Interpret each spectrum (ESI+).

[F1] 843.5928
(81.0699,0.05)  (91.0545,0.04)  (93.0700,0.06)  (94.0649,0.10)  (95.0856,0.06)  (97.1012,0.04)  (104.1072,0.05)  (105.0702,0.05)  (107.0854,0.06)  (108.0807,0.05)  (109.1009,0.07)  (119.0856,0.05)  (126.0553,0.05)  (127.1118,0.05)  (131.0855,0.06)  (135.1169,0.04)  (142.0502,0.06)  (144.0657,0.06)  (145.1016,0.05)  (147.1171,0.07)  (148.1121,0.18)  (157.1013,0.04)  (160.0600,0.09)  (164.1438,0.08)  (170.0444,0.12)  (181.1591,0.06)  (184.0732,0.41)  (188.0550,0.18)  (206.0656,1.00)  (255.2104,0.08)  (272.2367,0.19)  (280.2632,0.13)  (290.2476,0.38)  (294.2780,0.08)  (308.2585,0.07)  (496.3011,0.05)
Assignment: Small ions: 164.1438 C11H18N+, 148.1121 C10H14N+, 147.1171 C11H15+, 109.1009 C8H13+, 94.0649 C6H8N+. Retention 20.2 min.

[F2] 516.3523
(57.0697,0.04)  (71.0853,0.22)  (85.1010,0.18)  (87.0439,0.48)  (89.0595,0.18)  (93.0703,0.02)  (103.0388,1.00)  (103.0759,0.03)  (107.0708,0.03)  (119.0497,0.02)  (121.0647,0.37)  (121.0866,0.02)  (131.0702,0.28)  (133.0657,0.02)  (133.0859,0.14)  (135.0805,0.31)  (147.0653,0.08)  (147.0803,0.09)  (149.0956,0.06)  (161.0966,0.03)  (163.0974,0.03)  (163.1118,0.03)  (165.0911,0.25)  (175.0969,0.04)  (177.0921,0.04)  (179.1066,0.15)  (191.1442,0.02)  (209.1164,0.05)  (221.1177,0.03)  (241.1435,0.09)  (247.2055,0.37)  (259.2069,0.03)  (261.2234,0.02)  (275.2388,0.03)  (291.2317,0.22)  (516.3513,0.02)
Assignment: Fragment formulas: 247.2055 C17H27O+, 121.0647 C8H9O+, 103.0388 C4H7O3+, 87.0439 C4H7O2+. Tentatively CCCCCCCCCc1ccc(OCCOCCOCCOCCOCCOCC(=O)O)cc1 or a related isomer (C27H46O8, [M+NH4]+). (p = 0.52). Retention 19.5 min.
Chance of each structure for C27H46O8 [M+NH4]+: CCCCCCCCCc1ccc(OCCOCCOCCOCCOCCOCC(=O)O)cc1 (0.42); CCC(C)CCC(CC)c1ccc(OCCOCCOCCOCCOCCOCC(=O)O)cc1 (0.08); none of these (0.50)

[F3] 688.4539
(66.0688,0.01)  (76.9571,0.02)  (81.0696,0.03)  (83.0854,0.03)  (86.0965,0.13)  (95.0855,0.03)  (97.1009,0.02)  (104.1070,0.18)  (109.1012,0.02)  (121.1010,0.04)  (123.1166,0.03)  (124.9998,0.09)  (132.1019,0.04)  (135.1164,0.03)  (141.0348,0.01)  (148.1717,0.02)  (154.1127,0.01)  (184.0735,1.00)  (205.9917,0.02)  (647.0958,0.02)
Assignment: Fragment formulas: 184.0735 C5H15NO4P+, 104.1070 C5H14NO+. Ion formula probably C36H67NO9P+. (p = 0.88). Retention 19.9 min.

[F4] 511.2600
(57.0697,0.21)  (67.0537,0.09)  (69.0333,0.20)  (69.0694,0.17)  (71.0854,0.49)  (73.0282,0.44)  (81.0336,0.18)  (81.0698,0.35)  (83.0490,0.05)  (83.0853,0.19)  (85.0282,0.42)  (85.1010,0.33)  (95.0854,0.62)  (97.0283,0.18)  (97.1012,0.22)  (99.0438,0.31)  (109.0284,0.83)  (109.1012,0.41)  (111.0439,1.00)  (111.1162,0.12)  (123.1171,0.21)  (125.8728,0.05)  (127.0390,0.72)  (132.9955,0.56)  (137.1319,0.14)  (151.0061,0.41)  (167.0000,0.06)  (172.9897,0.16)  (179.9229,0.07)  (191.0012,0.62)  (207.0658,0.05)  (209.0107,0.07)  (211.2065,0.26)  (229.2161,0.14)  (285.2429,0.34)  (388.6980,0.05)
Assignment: Small ions: 127.0390 C6H7O3+, 111.0439 C6H7O2+, 109.0284 C6H5O2+, 95.0854 C7H11+, 71.0854 C5H11+. Retention 21.0 min.

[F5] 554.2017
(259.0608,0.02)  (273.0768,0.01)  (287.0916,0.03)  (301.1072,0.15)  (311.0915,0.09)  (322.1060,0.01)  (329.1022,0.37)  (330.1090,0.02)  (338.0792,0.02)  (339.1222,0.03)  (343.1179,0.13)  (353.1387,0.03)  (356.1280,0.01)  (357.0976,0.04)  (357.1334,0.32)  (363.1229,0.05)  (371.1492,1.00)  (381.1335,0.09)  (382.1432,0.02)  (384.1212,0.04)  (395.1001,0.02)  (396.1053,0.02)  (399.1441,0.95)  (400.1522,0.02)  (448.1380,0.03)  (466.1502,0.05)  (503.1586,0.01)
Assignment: Tentative formulas, best first: C29H32NO10+ (score 0.90, explains 98%). Under C29H32NO10+: fragment formulas: 399.1441 C22H23O7+, 371.1492 C21H23O6+, 357.1334 C20H21O6+, 329.1022 C18H17O6+. Retention 20.3 min.

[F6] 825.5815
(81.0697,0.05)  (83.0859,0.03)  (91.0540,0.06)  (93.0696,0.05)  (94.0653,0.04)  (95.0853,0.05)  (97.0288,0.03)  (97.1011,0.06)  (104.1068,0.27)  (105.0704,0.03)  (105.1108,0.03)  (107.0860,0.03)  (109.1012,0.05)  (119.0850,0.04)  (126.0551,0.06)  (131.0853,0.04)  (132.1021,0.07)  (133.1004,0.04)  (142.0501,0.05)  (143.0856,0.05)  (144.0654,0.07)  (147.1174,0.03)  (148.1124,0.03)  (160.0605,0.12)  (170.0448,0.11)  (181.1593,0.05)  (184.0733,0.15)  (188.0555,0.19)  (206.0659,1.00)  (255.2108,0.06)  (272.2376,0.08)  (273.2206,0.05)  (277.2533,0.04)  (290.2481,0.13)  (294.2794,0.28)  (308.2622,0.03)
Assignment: Small ions: 170.0448 C7H8NO4+, 160.0605 C6H10NO4+, 144.0654 C6H10NO3+, 132.1021 C6H14NO2+, 104.1068 C5H14NO+. Possible markers: 104.1068 (choline). Retention 20.8 min.

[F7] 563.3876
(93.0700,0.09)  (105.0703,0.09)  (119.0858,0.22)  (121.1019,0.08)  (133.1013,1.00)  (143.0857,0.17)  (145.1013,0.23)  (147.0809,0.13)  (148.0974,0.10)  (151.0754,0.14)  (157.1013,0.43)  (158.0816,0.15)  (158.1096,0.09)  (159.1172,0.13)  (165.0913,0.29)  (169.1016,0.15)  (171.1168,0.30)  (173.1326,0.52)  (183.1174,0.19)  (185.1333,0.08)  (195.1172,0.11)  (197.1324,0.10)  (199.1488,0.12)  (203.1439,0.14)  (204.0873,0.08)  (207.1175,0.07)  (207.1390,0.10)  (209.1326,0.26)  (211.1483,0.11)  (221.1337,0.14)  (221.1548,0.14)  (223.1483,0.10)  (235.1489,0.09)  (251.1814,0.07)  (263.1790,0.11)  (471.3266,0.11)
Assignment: Assigned ions: 209.1326 C16H17+, 173.1326 C13H17+, 171.1168 C13H15+, 165.0913 C10H13O2+, 157.1013 C12H13+, 133.1013 C10H13+. Ion C40H51O2+, likely [M+H]+ of C40H50O2; structure open. Likely class: Prenol lipids. (p = 0.79). Retention 19.3 min.

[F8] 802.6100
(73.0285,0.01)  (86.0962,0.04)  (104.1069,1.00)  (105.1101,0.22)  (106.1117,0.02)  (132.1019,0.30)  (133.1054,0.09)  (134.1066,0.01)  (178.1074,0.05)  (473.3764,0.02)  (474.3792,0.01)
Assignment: Ion formula probably C48H82NO8+. Retention 21.0 min.

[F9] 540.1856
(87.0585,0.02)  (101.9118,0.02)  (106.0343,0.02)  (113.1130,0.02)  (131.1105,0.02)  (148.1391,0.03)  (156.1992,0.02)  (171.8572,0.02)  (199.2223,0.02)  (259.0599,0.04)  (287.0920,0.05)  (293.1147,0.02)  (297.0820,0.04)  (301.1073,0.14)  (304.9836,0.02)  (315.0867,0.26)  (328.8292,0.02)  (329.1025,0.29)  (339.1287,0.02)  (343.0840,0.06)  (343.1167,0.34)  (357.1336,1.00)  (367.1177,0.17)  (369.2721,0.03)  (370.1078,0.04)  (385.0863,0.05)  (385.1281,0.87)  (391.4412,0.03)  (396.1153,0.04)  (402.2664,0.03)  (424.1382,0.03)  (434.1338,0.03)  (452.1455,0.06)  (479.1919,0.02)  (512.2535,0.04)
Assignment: Tentative formulas, best first: C28H30NO10+ (score 0.77, explains 81%). Under C28H30NO10+: main product ions: 385.1281 C21H21O7+, 357.1336 C20H21O6+, 343.1167 C19H19O6+. Retention 20.0 min.

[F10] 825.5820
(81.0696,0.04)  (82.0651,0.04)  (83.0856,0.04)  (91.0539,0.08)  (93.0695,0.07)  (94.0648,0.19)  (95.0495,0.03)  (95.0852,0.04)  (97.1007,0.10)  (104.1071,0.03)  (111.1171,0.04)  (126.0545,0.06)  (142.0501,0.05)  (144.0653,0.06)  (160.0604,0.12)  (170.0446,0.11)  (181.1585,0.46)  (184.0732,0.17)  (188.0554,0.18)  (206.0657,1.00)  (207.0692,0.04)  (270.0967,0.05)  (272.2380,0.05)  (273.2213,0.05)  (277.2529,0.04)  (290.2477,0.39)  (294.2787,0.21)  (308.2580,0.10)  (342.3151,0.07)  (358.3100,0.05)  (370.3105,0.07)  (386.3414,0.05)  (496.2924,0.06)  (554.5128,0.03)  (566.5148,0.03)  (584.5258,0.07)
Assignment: Small ions: 170.0446 C7H8NO4+, 160.0604 C6H10NO4+, 97.1007 C7H13+, 94.0648 C6H8N+, 91.0539 C7H7+. Retention 21.3 min.

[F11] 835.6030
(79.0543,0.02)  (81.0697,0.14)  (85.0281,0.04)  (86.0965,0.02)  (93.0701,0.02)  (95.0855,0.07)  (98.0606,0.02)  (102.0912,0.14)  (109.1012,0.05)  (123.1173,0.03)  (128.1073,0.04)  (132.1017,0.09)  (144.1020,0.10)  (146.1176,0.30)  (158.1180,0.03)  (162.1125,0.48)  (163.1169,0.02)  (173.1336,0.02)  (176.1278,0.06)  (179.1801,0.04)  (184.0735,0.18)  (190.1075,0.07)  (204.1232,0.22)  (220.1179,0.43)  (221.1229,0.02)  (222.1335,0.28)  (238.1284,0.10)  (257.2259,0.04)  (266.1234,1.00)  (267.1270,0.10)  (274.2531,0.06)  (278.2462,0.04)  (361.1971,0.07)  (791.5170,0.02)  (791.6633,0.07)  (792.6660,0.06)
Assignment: Small ions: 162.1125 C7H16NO3+, 146.1176 C7H16NO2+, 144.1020 C7H14NO2+, 102.0912 C5H12NO+, 81.0697 C6H9+. Retention 21.2 min.

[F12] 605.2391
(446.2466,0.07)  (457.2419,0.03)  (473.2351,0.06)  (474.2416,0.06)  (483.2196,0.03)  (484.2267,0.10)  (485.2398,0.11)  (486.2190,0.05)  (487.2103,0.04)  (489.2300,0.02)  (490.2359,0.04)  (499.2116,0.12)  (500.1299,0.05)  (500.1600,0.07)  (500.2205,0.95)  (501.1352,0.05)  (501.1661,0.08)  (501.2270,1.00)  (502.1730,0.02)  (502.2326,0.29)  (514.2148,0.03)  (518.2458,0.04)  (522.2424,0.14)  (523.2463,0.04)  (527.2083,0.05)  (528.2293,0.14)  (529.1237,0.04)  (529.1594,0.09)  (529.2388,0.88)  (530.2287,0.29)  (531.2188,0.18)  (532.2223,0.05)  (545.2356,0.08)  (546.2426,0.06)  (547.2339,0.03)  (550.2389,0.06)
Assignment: Main product ions: 528.2293 C34H30N3O3+, 500.2205 C34H30NO3+, 500.1600 C31H22N3O4+, 484.2267 C34H30NO2+. Ion formula probably C35H33N4O6+. Retention 20.9 min.

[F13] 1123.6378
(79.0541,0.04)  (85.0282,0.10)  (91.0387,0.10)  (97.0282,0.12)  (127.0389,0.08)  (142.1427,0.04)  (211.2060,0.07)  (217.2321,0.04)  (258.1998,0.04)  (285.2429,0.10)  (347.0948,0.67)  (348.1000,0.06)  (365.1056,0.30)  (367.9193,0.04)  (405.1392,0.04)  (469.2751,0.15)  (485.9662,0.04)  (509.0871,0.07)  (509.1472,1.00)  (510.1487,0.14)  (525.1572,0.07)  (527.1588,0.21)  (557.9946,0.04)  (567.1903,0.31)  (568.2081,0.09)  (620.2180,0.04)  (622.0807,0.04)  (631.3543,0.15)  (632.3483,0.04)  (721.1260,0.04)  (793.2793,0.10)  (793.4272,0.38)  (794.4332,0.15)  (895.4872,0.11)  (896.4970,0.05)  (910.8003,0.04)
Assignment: Small ions: 127.0389 C6H7O3+, 97.0282 C5H5O2+, 91.0387 C3H7O3+, 85.0282 C4H5O2+. Retention 21.9 min.

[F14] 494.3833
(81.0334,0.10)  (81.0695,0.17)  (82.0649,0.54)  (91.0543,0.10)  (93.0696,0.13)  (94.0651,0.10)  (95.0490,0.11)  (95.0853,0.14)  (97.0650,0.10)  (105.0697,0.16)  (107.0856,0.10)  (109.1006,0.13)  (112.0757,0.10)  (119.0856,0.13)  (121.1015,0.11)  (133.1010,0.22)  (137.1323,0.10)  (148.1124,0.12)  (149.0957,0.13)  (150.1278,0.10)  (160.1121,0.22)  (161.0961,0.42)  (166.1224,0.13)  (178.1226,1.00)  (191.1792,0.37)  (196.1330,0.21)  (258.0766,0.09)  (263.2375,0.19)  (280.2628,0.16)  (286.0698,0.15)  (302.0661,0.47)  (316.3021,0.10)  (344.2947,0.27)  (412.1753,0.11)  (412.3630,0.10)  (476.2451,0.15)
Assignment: Main product ions: 191.1792 C14H23+, 178.1226 C11H16NO+, 161.0961 C11H13O+, 82.0649 C5H8N+. Ion C29H52NO5+, likely [M+H]+ of C29H51NO5; structure open. (p = 0.82). Retention 19.3 min.

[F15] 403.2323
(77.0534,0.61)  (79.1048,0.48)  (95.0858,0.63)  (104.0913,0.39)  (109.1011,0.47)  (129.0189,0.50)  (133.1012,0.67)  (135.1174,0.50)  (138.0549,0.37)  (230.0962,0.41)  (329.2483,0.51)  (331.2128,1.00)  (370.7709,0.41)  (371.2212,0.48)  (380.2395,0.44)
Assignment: Fragment formulas: 133.1012 C10H13+, 95.0858 C7H11+. Ion formula probably C20H35O8+. Retention 20.0 min.

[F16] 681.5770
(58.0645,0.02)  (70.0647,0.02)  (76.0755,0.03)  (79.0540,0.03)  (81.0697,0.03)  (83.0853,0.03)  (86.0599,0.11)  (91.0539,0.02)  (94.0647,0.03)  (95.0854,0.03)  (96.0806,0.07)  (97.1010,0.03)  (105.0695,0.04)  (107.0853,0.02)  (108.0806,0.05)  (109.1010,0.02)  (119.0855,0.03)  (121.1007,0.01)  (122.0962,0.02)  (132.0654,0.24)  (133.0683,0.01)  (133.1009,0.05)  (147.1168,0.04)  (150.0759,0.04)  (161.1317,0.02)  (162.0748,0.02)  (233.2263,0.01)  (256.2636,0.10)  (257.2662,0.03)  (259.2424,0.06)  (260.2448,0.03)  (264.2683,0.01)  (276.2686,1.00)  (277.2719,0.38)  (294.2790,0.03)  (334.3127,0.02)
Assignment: Small ions: 132.0654 C5H10NO3+, 108.0806 C7H10N+, 96.0806 C6H10N+, 86.0599 C4H8NO+. Retention 21.5 min.

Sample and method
Source given for the study: environmental samples
Instrument: Q Exactive
Preparation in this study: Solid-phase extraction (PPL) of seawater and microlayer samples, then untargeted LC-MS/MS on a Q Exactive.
Setting: seaspray mesocosm
Extract: solid-phase extraction (PPL)
Material: total organic matter
Title: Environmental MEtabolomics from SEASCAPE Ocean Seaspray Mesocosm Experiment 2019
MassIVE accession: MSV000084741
